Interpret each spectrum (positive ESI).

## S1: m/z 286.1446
201.055 <100> [C12H9O3+] 135.045 <31> [C8H7O2+] 171.044 <21> [C11H7O2+] 143.049 <21> [C10H7O+] 270.051 <16> 115.055 <16> [C9H7+] 286.145 <15> [precursor] 202.059 <14> 269.046 <10> 173.060 <8> [C11H9O2+] 151.099 <5>
Best ion formula, uncertain: C17H20NO3+. The call may need more than this one scan. Elutes at 6.0 min.

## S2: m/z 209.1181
153.055 <100> [C8H9O3+] 168.079 <32> [C9H12O3+•] 125.060 <28> [C7H9O2+] 194.093 <15> 151.076 <13> [C9H11O2+] 179.071 <12> [C10H11O3+] 110.038 <10> 119.049 <10> [C8H7O+] 147.045 <10> [C9H7O2+] 154.059 <9> 131.049 <9> [C9H7O+] 103.055 <8> [C8H7+] 163.077 <7> 93.034 <6> [C6H5O+]
The ion is C12H17O3+. Class: Phenol ethers. Elutes at 5.8 min.

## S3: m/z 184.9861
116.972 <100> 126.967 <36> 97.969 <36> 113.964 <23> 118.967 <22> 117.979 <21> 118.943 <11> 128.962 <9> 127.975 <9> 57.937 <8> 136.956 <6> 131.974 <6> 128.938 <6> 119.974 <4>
Likely inorganic or metal-containing ion. Elutes at 13.3 min.

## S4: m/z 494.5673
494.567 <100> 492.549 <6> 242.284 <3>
The ion is C34H72N+. Elutes at 9.8 min.

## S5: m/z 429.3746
165.091 <100> [C10H13O2+] 205.123 <18> [C13H17O2+] 429.376 <15> [precursor] 166.094 <14> 163.113 <13> [C11H15O+] 164.086 <13> 177.092 <12> [C11H13O2+] 191.109 <12> 427.340 <9> 149.095 <8> 219.140 <8> 289.218 <7> 275.204 <7> 203.051 <6>
Best ion formula, uncertain: C29H49O2+. Class: Prenol lipids. This scan alone may not settle the call. Elutes at 10.0 min.
Structure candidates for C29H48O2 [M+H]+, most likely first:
  Cc1c(C)c2c(c(C)c1O)CCC(C)(C=CCC(C)CCCC(C)CCCC(C)C)O2 (0.21)
  other (0.79)

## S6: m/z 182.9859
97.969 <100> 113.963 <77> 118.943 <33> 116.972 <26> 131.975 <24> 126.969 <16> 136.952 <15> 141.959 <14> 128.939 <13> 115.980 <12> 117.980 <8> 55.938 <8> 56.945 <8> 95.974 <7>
Likely inorganic or metal-containing ion. Elutes at 13.4 min.

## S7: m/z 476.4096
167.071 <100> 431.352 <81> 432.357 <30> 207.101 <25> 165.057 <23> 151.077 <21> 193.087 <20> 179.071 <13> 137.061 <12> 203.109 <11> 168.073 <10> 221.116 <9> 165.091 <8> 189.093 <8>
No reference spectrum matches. No confident formula. Losses from the precursor: C2H7N to 431.352. Fragments with one fitting formula: 167.071 C9H11O3+. Elutes at 10.6 min.

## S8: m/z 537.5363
282.280 <100> [C18H36NO+] 299.306 <26> [C18H39N2O+] 283.283 <22> 281.295 <17> 300.309 <9> 537.536 <5> [precursor]
[M+H]+ of C34H68N2O2; a weak lead is N-[2-(hexadecanoylamino)ethyl]hexadecanamide, CCCCCCCCCCCCCCCC(=O)NCCNC(=O)CCCCCCCCCCCCCCC or something close to it. Class: Fatty Acyls. Elutes at 11.9 min.
Structure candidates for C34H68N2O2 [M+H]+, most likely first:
  N-[2-(hexadecanoylamino)ethyl]hexadecanamide, CCCCCCCCCCCCCCCC(=O)NCCNC(=O)CCCCCCCCCCCCCCC (0.68)
  other (0.32)

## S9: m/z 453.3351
187.038 <100> [C9H8NaO3+] 453.336 <16> [precursor] 188.041 <15> 205.050 <5>
Best ion formula, uncertain: C28H46NaO3+. Elutes at 10.6 min.
Structure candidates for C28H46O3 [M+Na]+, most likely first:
  Cc1c(O)cc2c(c1C=O)OC(C)(CCCC(C)CCCC(C)CCCC(C)C)CC2 (0.11)
  Cc1cc(O)c(C=O)c2c1OC(C)(CCCC(C)CCCC(C)CCCC(C)C)CC2 (0.10)
  CC(=O)c1c(O)ccc2c1OC(C)(CCCC(C)CCCC(C)CCCC(C)C)CC2 (0.06)
  CC(=O)c1cc2c(cc1O)OC(C)(CCCC(C)CCCC(C)CCCC(C)C)CC2 (0.04)
  other (0.69)

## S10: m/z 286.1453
201.056 <100> [C12H9O3+] 135.045 <37> 171.045 <29> [C11H7O2+] 286.145 <15> [precursor] 230.888 <14> 173.060 <13> [C11H9O2+] 143.048 <12> 228.898 <11> 115.055 <11> [C9H7+] 202.057 <10> 235.898 <9> 115.962 <8> 220.870 <7> 233.904 <7>
Best ion formula, uncertain: C17H20NO3+. This scan alone may not settle the call. Elutes at 10.7 min.

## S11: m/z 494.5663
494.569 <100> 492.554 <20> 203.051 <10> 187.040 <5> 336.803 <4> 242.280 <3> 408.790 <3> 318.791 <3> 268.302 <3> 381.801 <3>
Best ion formula, uncertain: C34H72N+. Elutes at 10.8 min.

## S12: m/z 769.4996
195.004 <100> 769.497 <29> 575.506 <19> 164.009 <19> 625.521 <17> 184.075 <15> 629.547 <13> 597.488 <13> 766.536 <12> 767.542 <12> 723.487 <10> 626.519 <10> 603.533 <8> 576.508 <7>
Best ion formula, uncertain: C40H75NaO10P+. This scan alone may not settle the call. Elutes at 8.8 min.

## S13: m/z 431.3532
165.091 <100> [C10H13O2+] 167.071 <99> [C9H11O3+] 151.075 <36> [C9H11O2+] 165.055 <29> [C9H9O3+] 207.102 <21> [C12H15O3+] 431.355 <19> [precursor] 193.087 <18> [C11H13O3+] 205.122 <18> [C13H17O2+] 177.093 <16> 191.106 <15> [C12H15O2+] 189.089 <14> 203.108 <13> 149.096 <13> [C10H13O+] 137.059 <13> [C8H9O2+]
Best ion formula, uncertain: C28H47O3+. Elutes at 10.6 min.
Structure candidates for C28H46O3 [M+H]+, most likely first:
  CC1=C(C)C2=C(CCC(C)(CCCC(C)CCCC(C)CCCC(C)C)O2)C(=O)C1=O (0.11)
  CC(=CCC1=C(O)C(C)=C(C)C(=O)C1=O)CCCC(C)CCCC(C)CCCC(C)C (0.06)
  Cc1c(O)cc2c(c1C)OC(C)(CCCC(C)CCCC(C)CCCC(C)C)CC2=O (0.05)
  Cc1c(O)cc2c(c1C=O)OC(C)(CCCC(C)CCCC(C)CCCC(C)C)CC2 (0.03)
  other (0.75)

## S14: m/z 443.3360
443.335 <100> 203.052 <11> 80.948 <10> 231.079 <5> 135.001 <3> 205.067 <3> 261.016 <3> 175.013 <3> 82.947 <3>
Best ion formula, uncertain: C23H48NaO6+. This ion alone may not settle the call. Elutes at 8.2 min.

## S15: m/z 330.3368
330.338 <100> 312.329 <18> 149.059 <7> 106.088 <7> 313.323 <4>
The ion is C20H44NO2+. This scan alone may not settle the call. Elutes at 7.1 min.

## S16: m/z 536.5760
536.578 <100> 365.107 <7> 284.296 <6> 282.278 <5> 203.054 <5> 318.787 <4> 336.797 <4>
Best ion formula, uncertain: C36H74NO+. This scan alone may not settle the call. Elutes at 11.4 min.

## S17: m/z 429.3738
165.091 <100> [C10H13O2+] 167.071 <30> 203.052 <20> 177.092 <18> [C11H13O2+] 163.111 <18> [C11H15O+] 429.371 <16> [precursor] 149.097 <15> [C10H13O+] 191.106 <13> 205.123 <12> [C13H17O2+] 165.056 <8> 164.083 <7> 166.096 <7> 151.073 <7> 203.106 <7> [C13H15O2+]
The ion is C29H49O2+. This scan alone may not settle the call. Elutes at 10.7 min.
Structure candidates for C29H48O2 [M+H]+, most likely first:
  C=C(C)CCCC(C)CCCC(C)CCCC1(C)CCc2c(C)c(O)c(C)c(C)c2O1 (0.30)
  C=C(C)C(CCC(C)CCCC(C)C)CCC1(C)CCc2c(C)c(O)c(C)c(C)c2O1 (0.03)
  other (0.67)

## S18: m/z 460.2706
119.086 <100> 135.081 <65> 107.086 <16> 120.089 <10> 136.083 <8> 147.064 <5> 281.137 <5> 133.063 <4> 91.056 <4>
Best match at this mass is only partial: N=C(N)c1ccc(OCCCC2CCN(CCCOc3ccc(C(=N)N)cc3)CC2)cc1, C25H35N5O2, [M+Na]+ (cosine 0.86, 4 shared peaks). No confident formula. Fragments with one fitting formula: 135.081 C9H11O+, 119.086 C9H11+. Elutes at 6.3 min.

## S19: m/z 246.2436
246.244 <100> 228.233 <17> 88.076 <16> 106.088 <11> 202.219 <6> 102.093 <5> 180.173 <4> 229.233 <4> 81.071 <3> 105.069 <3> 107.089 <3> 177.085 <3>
The ion is C14H32NO2+. This scan alone may not settle the call. Elutes at 5.1 min.

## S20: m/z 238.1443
178.123 <100> [C11H16NO+] 136.111 <28> 179.127 <17> 148.077 <16> [C9H10NO+] 238.146 <15> [precursor] 109.066 <7> 137.097 <5> [C9H13O+] 150.127 <5> 119.086 <5> [C9H11+] 162.092 <4> [C10H12NO+]
Likely formula C13H19NO3 ([M+H]+, ion C13H20NO3+). This scan alone may not settle the call. Elutes at 5.4 min.

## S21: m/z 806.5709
806.568 <100> [precursor] 146.982 <73> [C2H5NaO4P+] 623.500 <63> 747.495 <58> [C41H73NaO8P+] 601.522 <27> [C39H69O4+] 624.507 <26> 748.502 <23> [C41H74NaO8P+•] 184.074 <14> 602.523 <12> 86.097 <9> [C5H12N+] 749.494 <9> 575.504 <5> [C37H67O4+] 804.538 <5> 625.510 <5>
Best ion formula, uncertain: C44H82NNaO8P+. Class: Glycerophospholipids. Elutes at 8.5 min.

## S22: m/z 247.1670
124.087 <100> [C6H10N3+] 148.087 <25> [C8H10N3+] 165.113 <13> [C8H13N4+] 107.061 <5> [C6H7N2+]
Best ion formula, uncertain: C12H19N6+. Elutes at 13.2 min.

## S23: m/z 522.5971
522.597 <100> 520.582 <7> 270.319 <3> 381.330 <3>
Best ion formula, uncertain: C36H76N+. This scan alone may not settle the call. Elutes at 12.2 min.

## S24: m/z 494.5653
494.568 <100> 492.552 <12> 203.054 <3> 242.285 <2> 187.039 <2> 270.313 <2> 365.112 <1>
The ion is C34H72N+. Elutes at 11.4 min.

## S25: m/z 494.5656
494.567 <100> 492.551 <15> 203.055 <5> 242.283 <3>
Best ion formula, uncertain: C34H72N+. This scan alone may not settle the call. Elutes at 10.3 min.

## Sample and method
Source given for the study: food metagenome
Mass spectrometer: maXis
This injection: material: raw honey, wild; method: dilution 1x
Data set: GFOP - subsets - Qemistree
